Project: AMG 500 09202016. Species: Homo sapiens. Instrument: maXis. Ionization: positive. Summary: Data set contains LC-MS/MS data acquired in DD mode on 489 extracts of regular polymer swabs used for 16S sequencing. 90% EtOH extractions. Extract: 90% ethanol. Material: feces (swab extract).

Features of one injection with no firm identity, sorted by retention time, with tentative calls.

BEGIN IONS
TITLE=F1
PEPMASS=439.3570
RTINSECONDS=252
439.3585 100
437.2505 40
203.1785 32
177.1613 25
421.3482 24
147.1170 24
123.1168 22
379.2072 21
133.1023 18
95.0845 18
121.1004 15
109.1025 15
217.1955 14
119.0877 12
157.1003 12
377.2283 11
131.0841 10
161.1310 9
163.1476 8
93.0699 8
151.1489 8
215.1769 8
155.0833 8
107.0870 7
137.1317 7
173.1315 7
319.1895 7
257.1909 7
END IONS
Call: The ion is C30H47O2+.

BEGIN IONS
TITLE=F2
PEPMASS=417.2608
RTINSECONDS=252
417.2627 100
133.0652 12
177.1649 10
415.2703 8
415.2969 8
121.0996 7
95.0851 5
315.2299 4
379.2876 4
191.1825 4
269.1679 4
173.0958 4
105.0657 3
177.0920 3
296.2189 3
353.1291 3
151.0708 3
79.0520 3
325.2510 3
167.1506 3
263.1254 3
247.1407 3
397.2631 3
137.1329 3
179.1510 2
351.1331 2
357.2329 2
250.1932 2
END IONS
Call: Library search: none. Formula: undetermined. Fragments with one fitting formula: 105.0657 C3H9N2O2+, 95.0851 C7H11+.

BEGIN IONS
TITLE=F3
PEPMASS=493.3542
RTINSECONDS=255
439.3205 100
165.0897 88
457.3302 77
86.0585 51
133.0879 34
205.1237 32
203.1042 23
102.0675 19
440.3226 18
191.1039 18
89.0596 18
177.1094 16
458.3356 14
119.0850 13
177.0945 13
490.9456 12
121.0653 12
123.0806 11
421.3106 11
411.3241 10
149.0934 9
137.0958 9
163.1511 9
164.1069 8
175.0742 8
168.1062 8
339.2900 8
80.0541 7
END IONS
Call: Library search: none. Formula: undetermined. Fragments with one fitting formula: 164.1069 C10H14NO+, 137.0958 C9H13O+, 123.0806 C8H11O+, 119.0850 C9H11+, 89.0596 C4H9O2+.

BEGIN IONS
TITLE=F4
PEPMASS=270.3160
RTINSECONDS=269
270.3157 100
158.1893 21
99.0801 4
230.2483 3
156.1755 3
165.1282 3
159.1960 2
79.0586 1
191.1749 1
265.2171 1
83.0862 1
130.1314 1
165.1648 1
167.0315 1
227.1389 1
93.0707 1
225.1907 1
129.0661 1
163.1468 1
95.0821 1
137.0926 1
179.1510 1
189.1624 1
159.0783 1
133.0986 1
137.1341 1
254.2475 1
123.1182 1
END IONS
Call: Ion formula probably C18H40N+.
Assigned peaks: 270.3157: C18H40N+ precursor; 158.1893: C10H24N+; 83.0862: C6H11+

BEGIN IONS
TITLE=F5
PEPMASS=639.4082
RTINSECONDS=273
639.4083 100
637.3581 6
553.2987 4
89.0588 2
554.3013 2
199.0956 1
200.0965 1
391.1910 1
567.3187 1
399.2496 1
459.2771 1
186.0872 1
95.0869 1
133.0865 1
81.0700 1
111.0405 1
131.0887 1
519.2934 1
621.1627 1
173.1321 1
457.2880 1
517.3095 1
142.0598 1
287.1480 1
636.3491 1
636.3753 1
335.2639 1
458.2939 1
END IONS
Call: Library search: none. Formula: undetermined. Fragments with one fitting formula: 173.1321 C13H17+, 81.0700 C6H9+.

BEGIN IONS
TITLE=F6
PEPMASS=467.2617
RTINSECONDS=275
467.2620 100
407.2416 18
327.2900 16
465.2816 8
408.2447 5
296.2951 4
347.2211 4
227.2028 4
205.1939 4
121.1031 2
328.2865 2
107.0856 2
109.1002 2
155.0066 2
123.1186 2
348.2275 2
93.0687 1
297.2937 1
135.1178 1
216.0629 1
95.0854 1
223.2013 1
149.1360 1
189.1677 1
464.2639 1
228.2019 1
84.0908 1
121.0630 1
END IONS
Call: Likely formula C23H40O8 ([M+Na]+, ion C23H40NaO8+). This scan alone may not settle the call.
Assigned peaks: 467.2620: C23H40NaO8+ precursor; 407.2416: C23H35O6+ loss of H5NaO2; 347.2211: C21H31O4+; 327.2900: C20H39O3+; 205.1939: C15H25+; 121.0630: C6H10NaO+; 109.1002: C8H13+; 107.0856: C8H11+; 95.0854: C7H11+

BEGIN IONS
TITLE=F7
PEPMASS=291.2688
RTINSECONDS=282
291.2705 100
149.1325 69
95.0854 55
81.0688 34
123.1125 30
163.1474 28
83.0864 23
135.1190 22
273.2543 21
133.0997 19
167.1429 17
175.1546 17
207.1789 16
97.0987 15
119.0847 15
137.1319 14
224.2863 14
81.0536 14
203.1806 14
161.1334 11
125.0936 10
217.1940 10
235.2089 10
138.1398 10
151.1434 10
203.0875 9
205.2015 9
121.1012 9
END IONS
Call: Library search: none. Formula: undetermined. Fragments with one fitting formula: 167.1429 C11H19O+, 163.1474 C12H19+, 149.1325 C11H17+, 137.1319 C10H17+, 121.1012 C9H13+, 95.0854 C7H11+.

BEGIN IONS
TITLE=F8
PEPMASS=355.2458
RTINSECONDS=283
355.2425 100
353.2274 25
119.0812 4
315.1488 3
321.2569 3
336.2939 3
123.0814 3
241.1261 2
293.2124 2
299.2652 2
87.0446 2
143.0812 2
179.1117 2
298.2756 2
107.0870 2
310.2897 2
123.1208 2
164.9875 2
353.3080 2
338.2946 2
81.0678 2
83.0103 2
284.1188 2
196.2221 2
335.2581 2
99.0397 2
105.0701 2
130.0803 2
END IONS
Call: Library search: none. Formula: undetermined. Mass differences fit H2S to 321.2569. Fragments with one fitting formula: 143.0812 C6H11N2O2+, 119.0812 C4H11N2O2+, 105.0701 C8H9+.

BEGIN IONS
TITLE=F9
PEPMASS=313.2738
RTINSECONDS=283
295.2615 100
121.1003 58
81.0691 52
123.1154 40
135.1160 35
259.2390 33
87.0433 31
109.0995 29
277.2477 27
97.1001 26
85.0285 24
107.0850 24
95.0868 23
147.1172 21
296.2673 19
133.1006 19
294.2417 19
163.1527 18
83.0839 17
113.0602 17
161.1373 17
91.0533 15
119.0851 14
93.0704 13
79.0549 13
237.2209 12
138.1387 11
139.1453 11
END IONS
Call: Likely formula C19H36O3 ([M+H]+, ion C19H37O3+).
Assigned peaks: 237.2209: C16H29O+ loss of C3H8O2; 147.1172: C11H15+; 135.1160: C10H15+; 133.1006: C10H13+; 121.1003: C9H13+; 119.0851: C9H11+; 113.0602: C6H9O2+; 107.0850: C8H11+; 97.1001: C7H13+; 93.0704: C7H9+; 91.0533: C7H7+; 87.0433: C4H7O2+; 85.0285: C4H5O2+; 81.0691: C6H9+; 79.0549: C6H7+

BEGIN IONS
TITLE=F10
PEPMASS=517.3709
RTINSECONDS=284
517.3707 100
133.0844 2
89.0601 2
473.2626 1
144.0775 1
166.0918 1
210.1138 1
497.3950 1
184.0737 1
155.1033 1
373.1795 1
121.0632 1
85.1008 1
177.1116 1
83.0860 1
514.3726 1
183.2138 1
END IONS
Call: Ion formula probably C26H54NaO8+.

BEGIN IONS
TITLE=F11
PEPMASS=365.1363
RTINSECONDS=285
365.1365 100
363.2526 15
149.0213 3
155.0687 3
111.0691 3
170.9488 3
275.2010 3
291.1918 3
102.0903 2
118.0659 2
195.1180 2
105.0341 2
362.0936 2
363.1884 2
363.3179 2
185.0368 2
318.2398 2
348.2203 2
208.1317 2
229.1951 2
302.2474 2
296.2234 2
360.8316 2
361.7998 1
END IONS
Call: The ion is C20H22NaO5+. This ion alone may not settle the call.

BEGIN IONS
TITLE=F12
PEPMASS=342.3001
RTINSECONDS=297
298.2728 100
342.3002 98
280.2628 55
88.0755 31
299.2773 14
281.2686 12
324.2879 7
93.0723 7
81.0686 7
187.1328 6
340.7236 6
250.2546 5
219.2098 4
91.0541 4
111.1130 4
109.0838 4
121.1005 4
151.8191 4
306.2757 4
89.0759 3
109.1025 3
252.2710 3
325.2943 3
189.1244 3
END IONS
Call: Likely formula C20H39NO3 ([M+H]+, ion C20H40NO3+).
Candidates for C20H39NO3 [M+H]+, with the chance of each: 4-(2-aminoethyl)-2-(1-hydroxyethyl)hexadec-9-enoic acid, CCCCCCC=CCCCCC(CCN)CC(C(=O)O)C(C)O, p=0.07; CCCCCCC=CCCCC(CCC(C(=O)O)C(C)O)CNC, p=0.05; other, p=0.88
Assigned peaks: 342.3002: C20H40NO3+ precursor; 298.2728: C18H36NO2+ loss of C2H4O; 280.2628: C18H34NO+ loss of C2H6O2; 187.1328: C10H19O3+; 91.0541: C7H7+; 88.0755: C4H10NO+

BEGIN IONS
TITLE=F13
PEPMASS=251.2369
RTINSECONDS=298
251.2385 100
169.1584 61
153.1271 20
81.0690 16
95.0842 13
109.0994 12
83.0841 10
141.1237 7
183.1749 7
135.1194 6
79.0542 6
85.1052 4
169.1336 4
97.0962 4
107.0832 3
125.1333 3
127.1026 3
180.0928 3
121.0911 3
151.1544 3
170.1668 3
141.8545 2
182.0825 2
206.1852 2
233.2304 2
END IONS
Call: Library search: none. Tentative formulas, best first: C17H31O+ (score 0.19, explains 30%). Mass differences fit C5H8 to 183.1749. Fragments with one fitting formula: 169.1584 C11H21O+, 153.1271 C10H17O+, 79.0542 C6H7+.

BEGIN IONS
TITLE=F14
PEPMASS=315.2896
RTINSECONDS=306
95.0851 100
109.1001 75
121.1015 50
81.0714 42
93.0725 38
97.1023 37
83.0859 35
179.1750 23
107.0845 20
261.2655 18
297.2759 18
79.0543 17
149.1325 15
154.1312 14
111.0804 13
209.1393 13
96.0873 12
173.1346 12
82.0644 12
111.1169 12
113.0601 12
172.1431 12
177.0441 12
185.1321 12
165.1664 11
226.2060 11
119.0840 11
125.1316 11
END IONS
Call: Ion formula probably C19H39O3+. This scan alone may not settle the call.
Assigned peaks: 149.1325: C11H17+; 125.1316: C9H17+; 121.1015: C9H13+; 113.0601: C6H9O2+; 111.1169: C8H15+; 111.0804: C7H11O+; 109.1001: C8H13+; 107.0845: C8H11+; 95.0851: C7H11+; 83.0859: C6H11+; 79.0543: C6H7+

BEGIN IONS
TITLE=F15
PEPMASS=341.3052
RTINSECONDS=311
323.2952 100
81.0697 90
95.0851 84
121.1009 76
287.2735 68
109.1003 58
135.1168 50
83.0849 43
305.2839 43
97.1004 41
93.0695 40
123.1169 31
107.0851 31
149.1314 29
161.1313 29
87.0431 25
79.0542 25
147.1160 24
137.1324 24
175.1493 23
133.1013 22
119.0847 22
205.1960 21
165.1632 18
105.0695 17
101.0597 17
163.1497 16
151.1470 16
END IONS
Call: Likely formula C21H40O3 ([M+H]+, ion C21H41O3+).
Candidates for C21H40O3 [M+H]+, with the chance of each: henicosa-12,15-diene-1,2,4-triol, CCCCCC=CCC=CCCCCCCCC(O)CC(O)CO, p=0.27; henicosa-12,15-diene-1,2,3-triol, CCCCCC=CCC=CCCCCCCCCC(O)C(O)CO, p=0.05; other, p=0.68
Assigned peaks: 305.2839: C21H37O+ loss of 2 H2O; 287.2735: C21H35+ loss of 3 H2O; 165.1632: C12H21+; 161.1313: C12H17+; 151.1470: C11H19+; 149.1314: C11H17+; 147.1160: C11H15+; 137.1324: C10H17+; 135.1168: C10H15+; 133.1013: C10H13+; 123.1169: C9H15+; 121.1009: C9H13+; 119.0847: C9H11+; 109.1003: C8H13+; 107.0851: C8H11+; 105.0695: C8H9+; 101.0597: C5H9O2+; 97.1004: C7H13+; 95.0851: C7H11+; 93.0695: C7H9+; 87.0431: C4H7O2+; 83.0849: C6H11+; 81.0697: C6H9+; 79.0542: C6H7+

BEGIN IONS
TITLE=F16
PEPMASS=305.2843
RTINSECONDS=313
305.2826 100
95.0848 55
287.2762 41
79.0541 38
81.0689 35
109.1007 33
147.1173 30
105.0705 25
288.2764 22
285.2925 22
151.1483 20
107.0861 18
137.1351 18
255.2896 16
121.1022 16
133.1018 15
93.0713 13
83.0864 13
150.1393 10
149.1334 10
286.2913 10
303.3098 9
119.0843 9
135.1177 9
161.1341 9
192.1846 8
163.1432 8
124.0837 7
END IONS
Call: The ion is C21H37O+. This scan alone may not settle the call.

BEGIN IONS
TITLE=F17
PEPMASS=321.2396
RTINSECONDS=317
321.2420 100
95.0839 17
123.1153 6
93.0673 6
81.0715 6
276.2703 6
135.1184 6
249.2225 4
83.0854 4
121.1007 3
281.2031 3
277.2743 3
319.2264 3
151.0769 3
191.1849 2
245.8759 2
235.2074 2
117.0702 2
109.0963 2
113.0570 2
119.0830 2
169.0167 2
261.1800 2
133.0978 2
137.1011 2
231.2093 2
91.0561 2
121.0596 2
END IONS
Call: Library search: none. Formula: undetermined. Fragments with one fitting formula: 121.1007 C9H13+, 117.0702 C9H9+, 83.0854 C6H11+.

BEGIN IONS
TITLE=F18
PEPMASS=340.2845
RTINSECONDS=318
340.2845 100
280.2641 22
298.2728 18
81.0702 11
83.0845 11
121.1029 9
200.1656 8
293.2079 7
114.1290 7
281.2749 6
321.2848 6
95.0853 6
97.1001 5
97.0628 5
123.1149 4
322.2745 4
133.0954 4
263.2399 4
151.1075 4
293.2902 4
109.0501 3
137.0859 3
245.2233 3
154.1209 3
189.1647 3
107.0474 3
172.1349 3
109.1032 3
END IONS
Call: The ion is C20H38NO3+.

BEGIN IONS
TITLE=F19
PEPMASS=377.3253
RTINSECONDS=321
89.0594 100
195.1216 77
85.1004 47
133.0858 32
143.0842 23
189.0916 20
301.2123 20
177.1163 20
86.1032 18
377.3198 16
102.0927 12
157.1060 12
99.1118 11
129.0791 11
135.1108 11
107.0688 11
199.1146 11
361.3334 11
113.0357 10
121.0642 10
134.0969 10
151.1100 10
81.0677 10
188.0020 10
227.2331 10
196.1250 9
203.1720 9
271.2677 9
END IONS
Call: Likely formula C21H44O5 ([M+H]+, ion C21H45O5+). This scan alone may not settle the call.
Candidates for C21H44O5 [M+H]+, with the chance of each: 2-[2-[2-(2-tridecoxyethoxy)ethoxy]ethoxy]ethanol, CCCCCCCCCCCCCOCCOCCOCCOCCO, p=0.31; 2-[2-[2-[2-(11-methyldodecoxy)ethoxy]ethoxy]ethoxy]ethanol, CC(C)CCCCCCCCCCOCCOCCOCCOCCO, p=0.03; 2-[2-[2-(2-tridecan-7-yloxyethoxy)ethoxy]ethoxy]ethanol, CCCCCCC(CCCCCC)OCCOCCOCCOCCO, p=0.03; other, p=0.63
Assigned peaks: 195.1216: C8H19O5+; 121.0642: C8H9O+; 85.1004: C6H13+
